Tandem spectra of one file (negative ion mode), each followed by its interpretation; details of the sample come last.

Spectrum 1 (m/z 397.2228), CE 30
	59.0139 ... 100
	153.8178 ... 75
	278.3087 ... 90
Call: Ion formula probably C21H33O7-. The spectrum may be mixed. RT 378 s.

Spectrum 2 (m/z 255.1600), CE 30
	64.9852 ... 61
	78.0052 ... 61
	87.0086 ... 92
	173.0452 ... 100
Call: Ion formula probably C14H23O4-. Another ion of the same compound would help confirm this. The spectrum may be mixed. RT 386 s.

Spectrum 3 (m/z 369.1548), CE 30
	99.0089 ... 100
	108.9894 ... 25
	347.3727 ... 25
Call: Ion formula probably C18H25O8-. Another ion of the same compound would help confirm this. Confidence 0.70. The spectrum may be mixed. RT 385 s.
Fragment ions: 99.0089: C4H3O3-

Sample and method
Sample origin: Caenorhabditis elegans
MS platform: Thermo Orbitrap ID-X Tribrid
Method: negative mode lipidomics, C18
Genotype: osm-8(dr170) mutant
Medium: NGM plates with OP50, 51 mM NaCl
Time: day 1 adult
Material: whole worms (day 1 adults)
This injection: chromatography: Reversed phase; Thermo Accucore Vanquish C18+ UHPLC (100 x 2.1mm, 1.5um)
Data set: Soma to neuron communication links stress adaptation to stress avoidance behavior
Repository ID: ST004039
